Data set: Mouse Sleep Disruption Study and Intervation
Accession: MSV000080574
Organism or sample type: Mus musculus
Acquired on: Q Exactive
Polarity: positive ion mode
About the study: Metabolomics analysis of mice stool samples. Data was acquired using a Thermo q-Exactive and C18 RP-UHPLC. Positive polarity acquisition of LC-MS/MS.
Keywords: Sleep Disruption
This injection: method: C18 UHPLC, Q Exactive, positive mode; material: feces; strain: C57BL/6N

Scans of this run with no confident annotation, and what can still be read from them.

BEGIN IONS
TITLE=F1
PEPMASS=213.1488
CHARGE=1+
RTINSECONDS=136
69.070 2
79.054 5 C6H7+ loss of C6H14O3
81.070 2
82.065 6
93.070 6 C7H9+ loss of C5H12O3
107.086 4
125.060 4 C7H9O2+ loss of C5H12O
126.055 6
126.092 5
133.101 11 C10H13+ loss of C2H8O3
134.105 6
135.117 98 C10H15+ loss of C2H6O3
136.120 11
139.076 3
149.133 7 C11H17+ loss of CH2O2 + H2O
150.091 3
151.112 2
152.115 4
159.117 2
168.102 100
177.128 11 C12H17O+ loss of 2 H2O
195.138 12 C12H19O2+ loss of H2O
213.148 3 C12H21O3+ precursor
END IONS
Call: C12H21O3+; most likely C12H20O3 as [M+H]+. No structure assigned. Estimated probability 0.98.
Possible structures for C12H20O3 [M+H]+ (probability): cucurbic acid, CCC=CCC1C(O)CCC1CC(=O)O 39%; not listed 61%

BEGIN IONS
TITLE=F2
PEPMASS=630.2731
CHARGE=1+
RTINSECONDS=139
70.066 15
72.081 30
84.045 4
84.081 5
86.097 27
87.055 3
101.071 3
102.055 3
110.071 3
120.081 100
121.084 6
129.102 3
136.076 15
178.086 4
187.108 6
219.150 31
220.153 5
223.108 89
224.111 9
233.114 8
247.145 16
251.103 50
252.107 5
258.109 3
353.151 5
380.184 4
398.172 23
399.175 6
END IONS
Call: Small ions: 120.081 C8H10N+, 86.097 C5H12N+, 84.081 C5H10N+, 72.081 C4H10N+, 70.066 C4H8N+. Commonly read as 120.081 (phenylalanine immonium), 86.097 (leucine or isoleucine immonium), though other structures fit.

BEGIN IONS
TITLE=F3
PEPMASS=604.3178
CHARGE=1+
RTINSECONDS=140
56.050 13 C3H6N+
70.066 62 C4H8N+
72.081 55 C4H10N+
74.060 14 C3H8NO+
84.045 39 C4H6NO+
84.081 24 C5H10N+
86.097 100 C5H12N+
88.040 10 C3H6NO2+
101.071 70 C4H9N2O+
102.055 16 C4H8NO2+
104.053 20
110.071 15 C5H8N3+
116.071 10 C5H10NO2+
118.086 17 C5H12NO2+
120.081 18 C8H10N+
129.103 19 C6H13N2O+
136.076 23 C8H10NO+
153.066 10 C7H9N2O2+
159.092 16 C10H11N2+
170.093 32 C7H12N3O2+
173.128 10 C8H17N2O2+
187.108 17 C8H15N2O3+
197.129 15 C10H17N2O2+
201.123 16 C9H17N2O3+
215.140 12 C10H19N2O3+
218.096 12 C16H12N+
246.092 15
374.150 40 C10H24N5O10+
END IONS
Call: Tentative composition C26H46N5O11+. This scan alone may not settle the call. Estimated probability 0.54.

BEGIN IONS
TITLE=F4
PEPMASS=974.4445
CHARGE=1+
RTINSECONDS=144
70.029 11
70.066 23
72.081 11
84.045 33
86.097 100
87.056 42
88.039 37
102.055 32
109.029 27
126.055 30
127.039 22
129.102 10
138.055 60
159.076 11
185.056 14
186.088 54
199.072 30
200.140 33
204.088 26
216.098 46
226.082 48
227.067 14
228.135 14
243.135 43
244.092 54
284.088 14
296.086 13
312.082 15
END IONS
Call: Small ions: 159.076 C6H11N2O3+, 102.055 C4H8NO2+, 88.039 C3H6NO2+, 87.056 C3H7N2O+, 86.097 C5H12N+, 84.045 C4H6NO+, 72.081 C4H10N+, 70.066 C4H8N+, 70.029 C3H4NO+. Commonly read as 84.045 (glutamate or glutamine fragment), 70.066 (proline immonium), though other structures fit.

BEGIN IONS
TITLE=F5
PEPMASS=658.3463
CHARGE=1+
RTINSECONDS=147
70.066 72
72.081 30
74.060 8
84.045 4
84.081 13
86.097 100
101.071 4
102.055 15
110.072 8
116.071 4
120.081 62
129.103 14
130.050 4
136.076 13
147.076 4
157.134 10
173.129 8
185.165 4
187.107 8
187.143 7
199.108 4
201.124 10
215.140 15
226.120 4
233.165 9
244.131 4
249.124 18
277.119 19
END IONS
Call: Small ions: 120.081 C8H10N+, 102.055 C4H8NO2+, 86.097 C5H12N+, 84.081 C5H10N+, 74.060 C3H8NO+, 72.081 C4H10N+, 70.066 C4H8N+. Commonly read as 120.081 (phenylalanine immonium), 86.097 (leucine or isoleucine immonium), 70.066 (proline immonium), though other structures fit.

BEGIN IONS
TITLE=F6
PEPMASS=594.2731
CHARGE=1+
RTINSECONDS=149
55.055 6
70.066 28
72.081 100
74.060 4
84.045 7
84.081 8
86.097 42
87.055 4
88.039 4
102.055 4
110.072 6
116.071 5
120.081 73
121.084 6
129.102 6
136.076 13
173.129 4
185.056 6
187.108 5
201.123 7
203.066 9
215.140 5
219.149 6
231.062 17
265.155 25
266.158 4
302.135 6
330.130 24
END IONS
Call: Small ions: 120.081 C8H10N+, 86.097 C5H12N+, 84.081 C5H10N+, 84.045 C4H6NO+, 72.081 C4H10N+, 70.066 C4H8N+, 55.055 C4H7+. Commonly read as 120.081 (phenylalanine immonium), 86.097 (leucine or isoleucine immonium), 70.066 (proline immonium), though other structures fit.

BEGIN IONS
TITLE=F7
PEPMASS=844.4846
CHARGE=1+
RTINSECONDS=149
56.050 5 C3H6N+
70.066 49 C4H8N+
72.081 22 C4H10N+
74.060 6 C3H8NO+
84.045 13 C4H6NO+
84.081 34 C5H10N+
86.097 93 C5H12N+
92.026 6
102.055 7 C4H8NO2+
104.996 5
110.054 6
129.103 31 C6H13N2O+
130.086 10 C6H12NO2+
136.076 12 C8H10NO+
141.103 7 C7H13N2O+
147.113 12 C6H15N2O2+
163.992 7
183.113 12 C9H15N2O2+
200.141 10
201.124 100 C9H17N2O3+
215.140 9 C10H19N2O3+
226.083 34
229.119 32
244.093 26
711.116 7
END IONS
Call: C37H66N9O13+; most likely C37H65N9O13 as [M+H]+. No structure assigned. Estimated probability 0.83.

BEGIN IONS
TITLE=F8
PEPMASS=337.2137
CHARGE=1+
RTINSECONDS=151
55.055 16 C4H7+
70.066 20 C4H8N+
72.081 31 C4H10N+
83.049 8 C5H7O+
84.081 19 C5H10N+
86.097 77 C5H12N+
87.100 6
101.060 23 C5H9O2+
110.071 7
116.070 6 C5H10NO2+
118.086 4 C5H12NO2+
120.081 54 C8H10N+
121.084 7
124.076 4 C7H10NO+
130.086 7 C6H12NO2+
136.076 7 C8H10NO+
143.118 100 C7H15N2O+ loss of C11H14O3
144.122 9
156.076 4
166.087 36 C9H12NO2+ loss of C9H17NO2
167.090 7
171.113 20 C8H15N2O2+ loss of C10H14O2
177.103 8 C10H13N2O+ loss of C8H16O3
219.150 30 C13H19N2O+ loss of C5H10O3
220.152 5
237.162 12 C13H21N2O2+ loss of C5H8O2
320.185 7 C18H26NO4+ loss of NH3
337.212 96 C18H29N2O4+ precursor
END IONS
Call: Tentative composition C18H29N2O4+. Estimated probability 0.74.

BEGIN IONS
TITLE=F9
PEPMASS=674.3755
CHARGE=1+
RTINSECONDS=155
70.066 33 C4H8N+
72.081 43 C4H10N+
74.060 4
84.045 13 C4H6NO+
84.081 12 C5H10N+
86.097 100 C5H12N+
87.100 7
102.055 10 C4H8NO2+
110.072 4
120.081 11 C8H10N+
129.103 14 C6H13N2O+
132.102 4
136.076 9 C8H10NO+
141.102 3
143.118 6 C7H15N2O+
159.113 12 C7H15N2O2+
169.061 13 C7H9N2O3+
183.113 7 C9H15N2O2+
187.109 12 C8H15N2O3+
198.087 9 C8H12N3O3+
201.124 12 C9H17N2O3+
215.139 4
228.134 4
240.135 4
244.094 14
311.172 7
412.184 8
426.196 7
END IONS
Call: C29H52N7O11+; most likely C29H51N7O11 as [M+H]+. No structure assigned. Class: Carboxylic acids and derivatives. Estimated probability 0.87.

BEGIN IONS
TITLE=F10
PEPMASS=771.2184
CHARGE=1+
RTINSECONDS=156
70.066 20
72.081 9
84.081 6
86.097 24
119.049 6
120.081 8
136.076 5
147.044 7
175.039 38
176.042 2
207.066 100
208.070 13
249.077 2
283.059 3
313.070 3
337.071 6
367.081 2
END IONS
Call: Small ions: 120.081 C8H10N+, 86.097 C5H12N+, 84.081 C5H10N+, 72.081 C4H10N+, 70.066 C4H8N+. Commonly read as 86.097 (leucine or isoleucine immonium), 70.066 (proline immonium), though other structures fit.

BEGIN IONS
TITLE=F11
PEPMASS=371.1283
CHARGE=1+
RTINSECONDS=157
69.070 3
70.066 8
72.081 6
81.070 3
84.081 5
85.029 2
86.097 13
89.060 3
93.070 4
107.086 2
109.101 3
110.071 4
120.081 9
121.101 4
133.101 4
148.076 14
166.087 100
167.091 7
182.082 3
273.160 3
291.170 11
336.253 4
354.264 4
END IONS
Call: Precursor loses SO3 to 291.170. Small ions: 120.081 C8H10N+, 86.097 C5H12N+, 84.081 C5H10N+, 72.081 C4H10N+, 70.066 C4H8N+.

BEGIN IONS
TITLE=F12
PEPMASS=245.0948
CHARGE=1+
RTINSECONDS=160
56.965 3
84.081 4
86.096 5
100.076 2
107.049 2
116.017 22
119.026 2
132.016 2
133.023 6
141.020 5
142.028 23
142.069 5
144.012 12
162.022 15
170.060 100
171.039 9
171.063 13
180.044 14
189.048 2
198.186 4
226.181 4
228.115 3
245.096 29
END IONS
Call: The ion is C10H17N2O3S+. This scan alone may not settle the call. Some main peaks are unassigned, so the spectrum may be mixed.

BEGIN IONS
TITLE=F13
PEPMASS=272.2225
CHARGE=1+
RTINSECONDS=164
81.070 12 C6H9+ loss of C9H21NO3
84.081 9
93.070 8 C7H9+ loss of C8H21NO3
95.049 18 C6H7O+ loss of C9H23NO2
95.086 12 C7H11+ loss of C8H19NO3
107.049 41 C7H7O+ loss of C8H23NO2
109.101 6 C8H13+ loss of C7H17NO3
111.044 6 C6H7O2+ loss of C9H23NO
121.065 8 C8H9O+ loss of C7H21NO2
123.044 100 C7H7O2+ loss of C8H23NO
131.086 9 C10H11+ loss of C5H19NO3
151.039 17
153.018 13
173.133 10 C13H17+ loss of C2H13NO3
179.034 60
182.118 38
191.143 7 C13H19O+ loss of C2H11NO2
193.123 7
209.154 6 C13H21O2+ loss of C2H9NO
211.132 12
227.060 11
228.124 6
245.069 18
249.091 18
254.211 49 C15H28NO2+ loss of H2O
255.215 8
263.080 7
272.222 100 C15H30NO3+ precursor
END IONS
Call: Tentative composition C15H30NO3+. Estimated probability 0.78.

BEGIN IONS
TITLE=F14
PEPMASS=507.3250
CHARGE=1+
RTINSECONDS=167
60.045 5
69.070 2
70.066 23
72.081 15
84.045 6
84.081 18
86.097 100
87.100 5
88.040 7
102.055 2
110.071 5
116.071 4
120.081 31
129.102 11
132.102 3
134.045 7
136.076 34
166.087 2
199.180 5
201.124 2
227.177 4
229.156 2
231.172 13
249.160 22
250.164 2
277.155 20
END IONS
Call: Formula candidates: C28H47N2O4S+, score 0.32. Small ions: 120.081 C8H10N+, 88.040 C3H6NO2+, 86.097 C5H12N+, 84.081 C5H10N+, 84.045 C4H6NO+, 72.081 C4H10N+, 70.066 C4H8N+. Commonly read as 120.081 (phenylalanine immonium), 86.097 (leucine or isoleucine immonium), 84.081 (lysine or pipecolate immonium), though other structures fit.

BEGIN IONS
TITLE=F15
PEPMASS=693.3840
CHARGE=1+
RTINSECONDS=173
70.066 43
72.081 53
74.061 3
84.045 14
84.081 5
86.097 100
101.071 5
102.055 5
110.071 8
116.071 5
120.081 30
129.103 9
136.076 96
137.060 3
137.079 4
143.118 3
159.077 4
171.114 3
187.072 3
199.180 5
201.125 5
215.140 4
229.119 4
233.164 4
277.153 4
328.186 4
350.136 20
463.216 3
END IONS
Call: Small ions: 120.081 C8H10N+, 116.071 C5H10NO2+, 102.055 C4H8NO2+, 86.097 C5H12N+, 84.081 C5H10N+, 84.045 C4H6NO+, 72.081 C4H10N+, 70.066 C4H8N+. Commonly read as 120.081 (phenylalanine immonium), 86.097 (leucine or isoleucine immonium), 70.066 (proline immonium), though other structures fit.

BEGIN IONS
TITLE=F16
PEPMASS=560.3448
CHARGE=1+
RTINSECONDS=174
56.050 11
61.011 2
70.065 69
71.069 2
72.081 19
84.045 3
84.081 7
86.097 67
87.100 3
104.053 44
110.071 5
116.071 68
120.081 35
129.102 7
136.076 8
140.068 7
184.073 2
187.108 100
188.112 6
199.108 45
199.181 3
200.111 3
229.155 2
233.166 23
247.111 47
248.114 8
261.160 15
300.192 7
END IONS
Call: Small ions: 120.081 C8H10N+, 116.071 C5H10NO2+, 86.097 C5H12N+, 84.081 C5H10N+, 72.081 C4H10N+, 70.065 C4H8N+, 56.050 C3H6N+. Commonly read as 120.081 (phenylalanine immonium), 70.065 (proline immonium), though other structures fit.

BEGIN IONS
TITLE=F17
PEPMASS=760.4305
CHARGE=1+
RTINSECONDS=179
56.050 3
70.066 38 C4H8N+
72.081 28 C4H10N+
84.045 3
84.081 8 C5H10N+
86.097 43 C5H12N+
87.100 3
101.071 3
102.055 3
110.071 4
120.081 100 C8H10N+
121.084 7
129.102 4 C6H13N2O+
136.076 3
159.092 7 C10H11N2+
187.108 65 C8H15N2O3+
215.103 49
216.105 2
217.098 2
219.150 17 C13H19N2O+
247.144 8 C14H19N2O2+
317.150 8
362.171 48
363.174 8
433.242 3
461.241 34
462.241 8 C27H32N3O4+
574.323 3
END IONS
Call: C37H58N7O10+; most likely C37H57N7O10 as [M+H]+. No structure assigned. This scan alone may not settle the call. Estimated probability 0.76.

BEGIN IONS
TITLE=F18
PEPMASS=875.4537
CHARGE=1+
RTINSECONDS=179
55.055 4 C4H7+
70.066 21 C4H8N+
72.081 100 C4H10N+
84.081 2
86.097 21 C5H12N+
120.081 40 C8H10N+
136.076 2
159.092 2
185.057 4
187.108 42 C8H15N2O3+
188.112 2
203.067 5
215.103 4
219.150 21 C13H19N2O+
231.061 25
247.144 20 C14H19N2O2+
285.107 4
300.192 8
302.136 7
330.130 48
331.132 6
346.213 2
362.172 2
384.177 4
477.198 16
478.201 3
576.269 10
577.270 2
END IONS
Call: C41H63N8O13+; most likely C41H62N8O13 as [M+H]+. No structure assigned. This scan alone may not settle the call. Estimated probability 0.88.

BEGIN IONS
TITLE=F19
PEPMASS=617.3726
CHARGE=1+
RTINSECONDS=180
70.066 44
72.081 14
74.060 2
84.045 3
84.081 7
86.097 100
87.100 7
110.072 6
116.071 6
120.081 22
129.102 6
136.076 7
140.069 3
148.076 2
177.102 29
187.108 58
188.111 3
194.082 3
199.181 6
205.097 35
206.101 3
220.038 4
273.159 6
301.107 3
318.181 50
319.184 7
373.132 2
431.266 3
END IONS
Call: Small ions: 120.081 C8H10N+, 116.071 C5H10NO2+, 86.097 C5H12N+, 84.081 C5H10N+, 72.081 C4H10N+, 70.066 C4H8N+. Commonly read as 120.081 (phenylalanine immonium), 86.097 (leucine or isoleucine immonium), 70.066 (proline immonium), though other structures fit.
